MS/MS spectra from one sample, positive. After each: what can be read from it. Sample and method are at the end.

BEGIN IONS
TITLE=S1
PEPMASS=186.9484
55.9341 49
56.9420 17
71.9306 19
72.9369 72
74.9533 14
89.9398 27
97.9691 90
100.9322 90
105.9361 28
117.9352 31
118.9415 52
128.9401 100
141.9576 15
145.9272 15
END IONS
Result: Reads as inorganic or metal-containing ion. RT 28.2 min.

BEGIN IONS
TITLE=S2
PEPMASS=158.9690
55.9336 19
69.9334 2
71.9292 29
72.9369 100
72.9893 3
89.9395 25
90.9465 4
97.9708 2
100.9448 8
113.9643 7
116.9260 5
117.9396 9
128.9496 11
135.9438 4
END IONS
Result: Reads as inorganic or metal-containing ion. RT 28.3 min.

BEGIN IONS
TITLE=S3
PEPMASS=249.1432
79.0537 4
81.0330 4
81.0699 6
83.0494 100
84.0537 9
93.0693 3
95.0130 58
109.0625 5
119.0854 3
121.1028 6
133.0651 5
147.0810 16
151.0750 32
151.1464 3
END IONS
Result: Fragments with one fitting formula: 81.0699 C6H9+. No confident formula. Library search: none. RT 28.5 min.

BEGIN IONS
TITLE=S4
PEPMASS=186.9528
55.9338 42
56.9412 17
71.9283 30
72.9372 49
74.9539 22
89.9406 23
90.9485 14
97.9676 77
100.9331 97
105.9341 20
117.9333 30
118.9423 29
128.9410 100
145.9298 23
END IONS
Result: Reads as inorganic or metal-containing ion. RT 28.6 min.

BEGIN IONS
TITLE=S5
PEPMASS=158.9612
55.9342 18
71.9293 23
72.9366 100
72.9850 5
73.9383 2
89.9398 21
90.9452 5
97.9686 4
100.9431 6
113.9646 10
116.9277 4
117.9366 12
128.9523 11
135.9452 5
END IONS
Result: Reads as inorganic or metal-containing ion. RT 28.6 min.

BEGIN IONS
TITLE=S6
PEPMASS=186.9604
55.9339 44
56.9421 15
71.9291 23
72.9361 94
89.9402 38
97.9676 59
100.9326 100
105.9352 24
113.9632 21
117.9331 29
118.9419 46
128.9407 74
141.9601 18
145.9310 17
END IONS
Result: Reads as inorganic or metal-containing ion. RT 28.6 min.

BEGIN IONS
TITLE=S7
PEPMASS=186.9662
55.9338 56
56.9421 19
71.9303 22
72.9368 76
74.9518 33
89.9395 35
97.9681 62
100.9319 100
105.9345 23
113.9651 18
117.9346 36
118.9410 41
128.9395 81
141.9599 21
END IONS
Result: Reads as inorganic or metal-containing ion. RT 28.7 min.

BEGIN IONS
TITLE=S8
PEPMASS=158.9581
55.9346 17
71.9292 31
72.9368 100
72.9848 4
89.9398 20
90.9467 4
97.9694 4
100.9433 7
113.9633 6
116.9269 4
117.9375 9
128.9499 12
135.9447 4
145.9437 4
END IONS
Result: Reads as inorganic or metal-containing ion. RT 28.8 min.

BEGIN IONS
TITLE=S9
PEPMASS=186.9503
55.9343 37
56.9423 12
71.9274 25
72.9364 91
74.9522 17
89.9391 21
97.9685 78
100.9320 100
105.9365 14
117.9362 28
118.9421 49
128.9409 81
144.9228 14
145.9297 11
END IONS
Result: Reads as inorganic or metal-containing ion. RT 28.8 min.

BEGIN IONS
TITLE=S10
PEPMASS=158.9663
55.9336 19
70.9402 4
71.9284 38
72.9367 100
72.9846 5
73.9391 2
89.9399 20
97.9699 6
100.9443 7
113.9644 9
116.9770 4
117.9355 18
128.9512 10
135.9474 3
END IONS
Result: Reads as inorganic or metal-containing ion. RT 28.9 min.

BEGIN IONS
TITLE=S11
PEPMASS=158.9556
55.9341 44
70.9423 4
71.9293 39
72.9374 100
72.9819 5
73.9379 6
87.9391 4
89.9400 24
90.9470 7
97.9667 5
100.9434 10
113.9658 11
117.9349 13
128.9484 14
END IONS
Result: Reads as inorganic or metal-containing ion. RT 29.0 min.

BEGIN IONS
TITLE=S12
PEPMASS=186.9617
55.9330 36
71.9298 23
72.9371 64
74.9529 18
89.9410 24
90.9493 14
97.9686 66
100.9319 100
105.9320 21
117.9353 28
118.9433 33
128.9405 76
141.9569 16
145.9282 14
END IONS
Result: Reads as inorganic or metal-containing ion. RT 29.5 min.

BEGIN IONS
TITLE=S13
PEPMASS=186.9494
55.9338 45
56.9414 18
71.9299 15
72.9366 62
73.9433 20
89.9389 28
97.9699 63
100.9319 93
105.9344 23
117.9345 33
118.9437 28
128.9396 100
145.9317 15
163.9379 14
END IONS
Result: Reads as inorganic or metal-containing ion. RT 29.6 min.

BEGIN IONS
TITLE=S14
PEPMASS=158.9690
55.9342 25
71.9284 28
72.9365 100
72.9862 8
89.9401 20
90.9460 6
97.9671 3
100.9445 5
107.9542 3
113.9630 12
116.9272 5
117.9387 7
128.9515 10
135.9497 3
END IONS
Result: Reads as inorganic or metal-containing ion. RT 29.8 min.

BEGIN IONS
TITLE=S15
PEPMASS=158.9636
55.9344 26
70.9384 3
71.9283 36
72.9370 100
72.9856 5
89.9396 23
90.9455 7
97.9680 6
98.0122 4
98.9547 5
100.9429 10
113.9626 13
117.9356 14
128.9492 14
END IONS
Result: Reads as inorganic or metal-containing ion. RT 29.8 min.

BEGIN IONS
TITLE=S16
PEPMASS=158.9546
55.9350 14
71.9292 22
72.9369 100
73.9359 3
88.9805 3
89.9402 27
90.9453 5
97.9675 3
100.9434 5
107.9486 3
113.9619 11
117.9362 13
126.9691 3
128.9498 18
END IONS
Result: Reads as inorganic or metal-containing ion. RT 29.9 min.

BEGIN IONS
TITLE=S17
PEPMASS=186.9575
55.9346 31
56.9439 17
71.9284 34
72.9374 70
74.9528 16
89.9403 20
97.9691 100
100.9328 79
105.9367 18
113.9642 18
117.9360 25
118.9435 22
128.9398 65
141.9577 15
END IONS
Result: Reads as inorganic or metal-containing ion. RT 29.9 min.

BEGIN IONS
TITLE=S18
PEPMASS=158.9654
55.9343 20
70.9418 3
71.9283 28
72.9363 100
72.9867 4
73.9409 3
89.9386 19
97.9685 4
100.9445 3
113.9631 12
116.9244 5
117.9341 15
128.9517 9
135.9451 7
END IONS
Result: Reads as inorganic or metal-containing ion. RT 29.9 min.

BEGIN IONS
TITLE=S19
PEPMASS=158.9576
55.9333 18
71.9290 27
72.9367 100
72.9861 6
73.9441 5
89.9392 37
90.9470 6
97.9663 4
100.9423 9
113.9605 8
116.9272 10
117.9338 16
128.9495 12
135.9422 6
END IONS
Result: Reads as inorganic or metal-containing ion. RT 30.0 min.

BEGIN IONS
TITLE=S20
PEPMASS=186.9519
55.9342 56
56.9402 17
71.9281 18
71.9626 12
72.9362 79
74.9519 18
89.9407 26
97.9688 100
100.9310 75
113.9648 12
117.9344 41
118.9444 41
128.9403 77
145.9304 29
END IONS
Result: Reads as inorganic or metal-containing ion. RT 30.0 min.

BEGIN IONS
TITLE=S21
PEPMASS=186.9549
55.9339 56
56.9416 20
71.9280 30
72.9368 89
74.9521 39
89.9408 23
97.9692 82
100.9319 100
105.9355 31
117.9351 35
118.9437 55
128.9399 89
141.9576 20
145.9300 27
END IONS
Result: Reads as inorganic or metal-containing ion. RT 30.0 min.

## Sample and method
Listed for the study as a whole: Myoporeae, Eremophila, Bontia daphnoides, Myoporum
Instrument: micrOTOF-Q II
Sample: material: leaf extract
Study: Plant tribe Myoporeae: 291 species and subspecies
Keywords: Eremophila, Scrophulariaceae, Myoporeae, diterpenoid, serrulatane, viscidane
